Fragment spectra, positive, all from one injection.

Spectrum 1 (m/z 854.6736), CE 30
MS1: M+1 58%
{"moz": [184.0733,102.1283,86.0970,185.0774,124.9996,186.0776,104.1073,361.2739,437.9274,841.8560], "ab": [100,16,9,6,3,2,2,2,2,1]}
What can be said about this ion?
Low-mass fragments fit 102.1283 C6H16N+, 86.0970 C5H12N+. Observed at 616 s.

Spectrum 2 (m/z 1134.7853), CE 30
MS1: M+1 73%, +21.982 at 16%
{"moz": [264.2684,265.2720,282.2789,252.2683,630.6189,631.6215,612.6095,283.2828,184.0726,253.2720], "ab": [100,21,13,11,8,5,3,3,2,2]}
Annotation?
Composition C60H112NO18+; not identified further. Observed at 616 s.

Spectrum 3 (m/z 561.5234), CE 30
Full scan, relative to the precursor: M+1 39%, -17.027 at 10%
{"moz": [67.0551,81.0706,92.0760,279.2682,95.0859,69.0343,69.0707,121.1014,97.0653,97.1015], "ab": [100,99,97,94,89,82,80,79,77,70], "assignment": ["C5H7+","C6H9+","","","C7H11+","C4H5O+","C5H9+","C9H13+","C6H9O+","C7H13+"]}
Annotation?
Ion formula probably C37H69O3+. Observed at 613 s.

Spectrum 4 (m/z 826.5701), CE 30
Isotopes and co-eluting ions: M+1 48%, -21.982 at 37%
{"moz": [184.0733,86.0970,185.0764,162.9557,125.0000,92.0776,186.0779,102.1283,60.0817,104.1073], "ab": [100,14,12,7,5,4,4,4,2,2], "assignment": ["","C5H12N+","","","","","","","",""]}
What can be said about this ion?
Ion formula probably C47H82NNaO7P+. Another ion of the same compound would help confirm this. Observed at 617 s.

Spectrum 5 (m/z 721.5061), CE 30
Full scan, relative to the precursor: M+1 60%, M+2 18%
{"moz": [59.0613,184.0732,495.2657,551.3287,439.2027,607.3901,496.2704,383.1397,185.0771,552.3325], "ab": [100,69,41,22,18,13,7,5,5,4], "assignment": ["C2H7N2+","C5H15NO4P+","","C34H48O4P+","","","","","",""]}
What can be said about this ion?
Ion formula probably C44H70N2O4P+. Another ion of the same compound would help confirm this. Observed at 622 s.

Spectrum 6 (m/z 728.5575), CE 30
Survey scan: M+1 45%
{"moz": [337.2734,81.0706,95.0861,338.2769,67.0551,392.2926,69.0707,339.2879,83.0862,294.3155], "ab": [100,34,28,25,22,22,22,17,17,15], "assignment": ["","C6H9+","C7H11+","","C5H7+","C20H43NO4P+","C5H9+","","C6H11+",""]}
What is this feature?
Composition C41H79NO7P+; not identified further. Class: Glycerophospholipids. Observed at 620 s.

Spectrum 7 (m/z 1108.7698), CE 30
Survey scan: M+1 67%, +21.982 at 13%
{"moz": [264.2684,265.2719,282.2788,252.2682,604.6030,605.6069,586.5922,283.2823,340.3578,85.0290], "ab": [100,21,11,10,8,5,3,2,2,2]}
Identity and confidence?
Composition C58H110NO18+; not identified further. Observed at 617 s.

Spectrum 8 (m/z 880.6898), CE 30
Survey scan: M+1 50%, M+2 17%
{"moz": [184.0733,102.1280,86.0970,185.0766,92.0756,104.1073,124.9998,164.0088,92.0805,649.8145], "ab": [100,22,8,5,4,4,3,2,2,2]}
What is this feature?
Low-mass fragments fit 102.1280 C6H16N+, 86.0970 C5H12N+. Observed at 617 s.

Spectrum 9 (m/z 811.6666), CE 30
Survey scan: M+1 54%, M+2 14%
{"moz": [184.0732,86.0970,146.9817,185.0768,124.9999,627.5312,60.0816,628.5345], "ab": [100,11,9,4,4,2,2,1], "assignment": ["C5H15NO4P+","C5H12N+","","","","","",""]}
Annotation?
Probably SM 42:3;O2, C47H91N2O6P, as [M+H]+. Observed at 619 s.

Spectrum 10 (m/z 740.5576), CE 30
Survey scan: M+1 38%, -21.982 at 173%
{"moz": [363.2890,184.0734,81.0705,95.0859,67.0550,146.9816,109.1016,57.0708,71.0863,378.2769], "ab": [100,91,51,45,40,34,30,30,30,29], "assignment": ["","C5H15NO4P+","C6H9+","C7H11+","C5H7+","","C8H13+","C4H9+","C5H11+","C19H41NO4P+"]}
What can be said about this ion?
Composition C42H79NO7P+; not identified further. Class: Glycerophospholipids. Observed at 614 s.

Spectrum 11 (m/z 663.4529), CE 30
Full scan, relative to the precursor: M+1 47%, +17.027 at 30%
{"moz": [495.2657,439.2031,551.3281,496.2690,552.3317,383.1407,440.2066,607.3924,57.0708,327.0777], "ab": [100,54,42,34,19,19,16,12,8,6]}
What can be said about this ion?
[M+H]+ of C42H63O4P, probably Tris(2,4-di-tert-butylphenyl)phosphate, CC(C)(C)c1ccc(OP(=O)(Oc2ccc(C(C)(C)C)cc2C(C)(C)C)Oc2ccc(C(C)(C)C)cc2C(C)(C)C)c(C(C)(C)C)c1. Observed at 622 s.

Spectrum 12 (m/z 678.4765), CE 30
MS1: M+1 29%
{"moz": [89.0603,71.0861,133.0858,139.8602,59.0612,80.0599], "ab": [100,60,41,37,35,31], "assignment": ["C4H9O2+","C5H11+","C6H13O3+","","",""]}
Best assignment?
Ion formula probably C35H68NO11+. Observed at 617 s.
Chance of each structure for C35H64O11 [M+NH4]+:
- CCCCCCCCCc1ccc(OCCOCCOCCOCCOCCOCCOCCOCCOCCOCCO)cc1 42%
- something else 58%

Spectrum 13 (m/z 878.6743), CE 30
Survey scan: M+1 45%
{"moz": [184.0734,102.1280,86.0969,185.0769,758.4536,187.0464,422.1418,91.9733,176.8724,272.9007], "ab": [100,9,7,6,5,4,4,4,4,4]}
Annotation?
Low-mass fragments fit 102.1280 C6H16N+, 86.0969 C5H12N+. Observed at 613 s.

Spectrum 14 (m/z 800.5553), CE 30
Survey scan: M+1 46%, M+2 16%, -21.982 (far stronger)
{"moz": [184.0733,185.0769,86.0971,120.9664,164.0083,125.0000,757.5135,81.0705,95.0861,659.5342], "ab": [100,9,9,8,7,4,3,2,2,2], "assignment": ["","","C5H12N+","","","","","","",""]}
Which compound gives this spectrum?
Tentatively the lipid PC 34:0 (C42H84NO8P, [M+K]+). Another ion of the same compound would help confirm this. Observed at 616 s.

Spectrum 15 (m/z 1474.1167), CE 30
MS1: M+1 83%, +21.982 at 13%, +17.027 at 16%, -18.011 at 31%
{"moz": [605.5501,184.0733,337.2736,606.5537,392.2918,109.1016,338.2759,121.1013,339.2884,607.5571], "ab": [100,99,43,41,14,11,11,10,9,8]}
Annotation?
Low-mass fragments fit 121.1013 C9H13+, 109.1016 C8H13+. Observed at 619 s.

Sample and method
Organism: Homo sapiens
MS platform: Thermo Q Exactive Orbitrap
Study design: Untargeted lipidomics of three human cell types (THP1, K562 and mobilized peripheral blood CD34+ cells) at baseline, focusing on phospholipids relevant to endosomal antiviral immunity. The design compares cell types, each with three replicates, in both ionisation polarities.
Sample metadata: strain: THP1; material: cultured cells; genotype: IFITM3 overexpression; chromatography: Reversed phase; ACQUITY UPLC HSS T3 (150 x 2.1mm,1.8um); group: THP1 Oe-IFITM3
Study: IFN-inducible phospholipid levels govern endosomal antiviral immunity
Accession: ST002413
